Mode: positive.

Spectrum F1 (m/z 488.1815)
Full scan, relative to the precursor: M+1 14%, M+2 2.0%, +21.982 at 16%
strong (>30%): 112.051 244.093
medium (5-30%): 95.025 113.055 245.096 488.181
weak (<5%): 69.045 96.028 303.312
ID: Ranked ion formulas (unconfirmed): C25H28F2N3O3S+, score 0.50. The first would be C25H27F2N3O3S as [M+H]+. Small ions: 112.051 C4H6N3O+, 95.025 C4H3N2O+. tR 8.4 min.

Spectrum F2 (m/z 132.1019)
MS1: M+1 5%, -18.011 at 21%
strong (>30%): 86.097 [C5H12N+ (loss of CH2O2)] 87.045 [C4H7O2+ (loss of C2H7N)] 114.092 [C6H12NO+ (loss of H2O)] 132.102 [precursor]
medium (5-30%): 90.893
ID: C6H14NO2+; most likely C6H13NO2 as [M+H]+. No structure assigned. tR 8.4 min.

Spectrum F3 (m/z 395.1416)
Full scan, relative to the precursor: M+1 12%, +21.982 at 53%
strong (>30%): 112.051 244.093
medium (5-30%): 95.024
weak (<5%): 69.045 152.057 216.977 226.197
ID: Ranked ion formulas (unconfirmed): C14H19N8O6+, score 0.08. Small ions: 112.051 C4H6N3O+, 95.024 C4H3N2O+. tR 8.5 min.

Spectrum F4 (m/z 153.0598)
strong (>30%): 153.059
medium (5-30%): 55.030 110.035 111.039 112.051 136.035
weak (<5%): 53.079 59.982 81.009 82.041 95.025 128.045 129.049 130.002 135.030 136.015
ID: Composition C5H6N5O+; not identified further. Likely class: Imidazopyrimidines. What was isolated is the M+1 isotope of that ion. The spectrum may be mixed. tR 8.5 min.

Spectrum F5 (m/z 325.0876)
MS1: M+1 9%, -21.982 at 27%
strong (>30%): 174.039 [C5H5N5NaO+ (loss of C5H5N5O)]
weak (<5%): 213.033 213.059
ID: Tentative composition C10H10N10NaO2+. This ion alone may not settle the call. tR 8.5 min.

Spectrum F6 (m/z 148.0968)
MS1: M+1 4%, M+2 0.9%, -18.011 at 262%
strong (>30%): 74.024 [C2H4NO2+ (loss of C4H10O)]
medium (5-30%): 78.269 84.081 [C5H10N+ (loss of CH2O2 + H2O)] 93.597 115.407 118.263 148.097 [precursor]
ID: Composition C6H14NO3+; not identified further. Likely class: Carboxylic acids and derivatives. tR 8.7 min.

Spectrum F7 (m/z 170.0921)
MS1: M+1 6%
strong (>30%): 124.087 [C6H10N3+ (loss of CH2O2)] 170.092 [precursor]
medium (5-30%): 56.050 [C3H6N+ (loss of C4H6N2O2)] 83.061 [C4H7N2+ from *c1cn(C)cn1] 96.069 109.076 [C6H9N2+ (loss of CH3NO2)]
weak (<5%): 68.050 81.045 97.076 [C5H9N2+ from *Cc1cn(C)cn1] 125.071
ID: Likely 1-Methyl-L-histidine, Cn1cnc(CC(N)C(=O)O)c1 (C7H11N3O2, [M+H]+). Likely class: Carboxylic acids and derivatives. tR 8.8 min.
Ranked candidates for C7H11N3O2 [M+H]+: 1-Methyl-L-histidine, Cn1cnc(CC(N)C(=O)O)c1, p=88% | something else, p=12%

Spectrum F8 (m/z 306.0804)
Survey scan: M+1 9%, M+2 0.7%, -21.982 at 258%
strong (>30%): 174.039 [C5H5N5NaO+ (loss of C5H8O4)] 306.081 [precursor]
medium (5-30%): 213.336
ID: C10H13N5NaO5+; most likely C10H13N5O5 as [M+Na]+. No structure assigned. Likely class: Purine nucleosides. This ion alone may not settle the call. tR 8.8 min.

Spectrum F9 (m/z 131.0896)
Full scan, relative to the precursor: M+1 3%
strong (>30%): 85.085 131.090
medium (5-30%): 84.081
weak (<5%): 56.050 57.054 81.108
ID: Losses from the precursor: CH2O2 to 85.085. tR 8.9 min.

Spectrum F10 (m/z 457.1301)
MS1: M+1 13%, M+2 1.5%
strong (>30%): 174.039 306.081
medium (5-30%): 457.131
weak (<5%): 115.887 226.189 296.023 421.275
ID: Ranked ion formulas (unconfirmed): C12H27N4NaO11P+, score 0.20. tR 8.9 min.

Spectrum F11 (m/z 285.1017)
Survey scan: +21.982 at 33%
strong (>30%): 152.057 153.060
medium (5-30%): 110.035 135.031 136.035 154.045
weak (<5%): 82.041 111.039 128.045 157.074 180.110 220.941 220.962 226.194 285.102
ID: C10H14N5O5+; most likely C10H13N5O5 as [M+H]+. No structure assigned. Likely class: Purine nucleosides. What was isolated is the M+1 isotope of that ion. tR 8.9 min.

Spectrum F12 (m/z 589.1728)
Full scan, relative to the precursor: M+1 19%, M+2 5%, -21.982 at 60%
strong (>30%): 174.039 [C5H5N5NaO+] 306.081
medium (5-30%): 210.958 589.173 [precursor]
weak (<5%): 303.310 347.109
ID: Tentative composition C20H26N10NaO10+. tR 9.0 min.

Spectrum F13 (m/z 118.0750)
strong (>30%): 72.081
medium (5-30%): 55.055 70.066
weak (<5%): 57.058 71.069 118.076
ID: Small ions: 72.081 C4H10N+, 70.066 C4H8N+. The spectrum may be mixed. tR 9.1 min.

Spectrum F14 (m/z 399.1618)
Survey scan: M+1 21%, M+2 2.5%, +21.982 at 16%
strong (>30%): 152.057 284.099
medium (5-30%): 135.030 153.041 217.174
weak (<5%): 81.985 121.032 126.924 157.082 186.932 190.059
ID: Ranked ion formulas (unconfirmed): C15H23N6O7+, score 0.48. Small ions: 135.030 C5H3N4O+. tR 9.2 min.

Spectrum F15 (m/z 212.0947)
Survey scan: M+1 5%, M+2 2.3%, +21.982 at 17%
strong (>30%): 212.095 [precursor]
medium (5-30%): 58.066 [C3H8N+ (loss of C4H10O4S)]
weak (<5%): 59.050 [C3H7O+ (loss of C4H11NO3S)] 70.066 [C4H8N+ (loss of C3H10O4S)] 72.081 [C4H10N+ (loss of C3H8O4S)] 88.076 [C4H10NO+ (loss of C3H8O3S)] 90.092 [C4H12NO+ (loss of C3H6O3S)] 123.011 [C3H7O3S+ (loss of C4H11NO)] 168.069 [C5H14NO3S+ (loss of C2H4O)]
ID: Composition C7H18NO4S+; not identified further. Likely class: Organic sulfonic acids and derivatives. tR 9.2 min.
Ranked candidates for C7H17NO4S [M+H]+: C[N+](C)(CCO)CCCS(=O)(=O)[O-], p=30% | something else, p=70%

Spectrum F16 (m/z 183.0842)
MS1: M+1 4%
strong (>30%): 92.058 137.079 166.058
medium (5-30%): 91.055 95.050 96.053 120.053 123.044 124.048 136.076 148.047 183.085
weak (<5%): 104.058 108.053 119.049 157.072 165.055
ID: Composition C9H12NO3+; not identified further. What was isolated is the M+1 isotope of that ion. tR 9.4 min.

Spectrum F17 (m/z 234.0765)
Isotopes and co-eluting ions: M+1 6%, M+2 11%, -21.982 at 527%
strong (>30%): 144.993 [C3H6NaO3S+ (loss of C4H11NO)] 234.077 [precursor]
medium (5-30%): 112.074 [C4H11NNaO+ (loss of C3H6O3S)] 217.161
weak (<5%): 57.032 133.841
ID: Tentative composition C7H17NNaO4S+. Likely class: Organic sulfonic acids and derivatives. tR 9.4 min.
Ranked candidates for C7H17NO4S [M+Na]+: C[N+](C)(CCO)CCCS(=O)(=O)[O-], p=20% | something else, p=80%

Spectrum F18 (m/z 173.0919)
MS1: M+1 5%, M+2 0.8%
strong (>30%): 70.066 [C4H8N+ (loss of C3H5NO3)]
medium (5-30%): 173.092 [precursor]
weak (<5%): 116.071 129.064 155.071
ID: C7H13N2O3+; most likely C7H12N2O3 as [M+H]+. No structure assigned. Likely class: Carboxylic acids and derivatives. tR 9.5 min.
Ranked candidates for C7H12N2O3 [M+H]+: Glycyl-L-proline, NCC(=O)N1CCCC1C(=O)O, p=44% | something else, p=56%

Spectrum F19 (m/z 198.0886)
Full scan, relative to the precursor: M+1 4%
strong (>30%): 100.113 [C6H14N+ (loss of H3PO4)]
medium (5-30%): 72.081 [C4H10N+ (loss of C2H7O4P)] 198.089 [precursor]
weak (<5%): 58.934 59.001 95.061 186.937
ID: Tentative composition C6H17NO4P+. tR 9.5 min.

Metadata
Organism or sample type: Mus musculus
Instrument: Thermo Q Exactive HF hybrid Orbitrap
Preparation in this study: Retinas (six pooled per replicate) bead-homogenized, extracted with 80% methanol, dried, reconstituted in water; HILIC (SeQuant ZIC-pHILIC) LC-MS/MS on Q Exactive HF Orbitrap.
Run details: health: normal control; time: postnatal day 10; method: HILIC; SeQuant ZIC-pHILIC (150 x 2.1mm, 5um); material: Retina; strain: C57BL/6J; extract: 80% methanol; treatment: vehicle (PBS)
Title: Postnatal hyperglycemia alters amino acid profile in retinas
Accession: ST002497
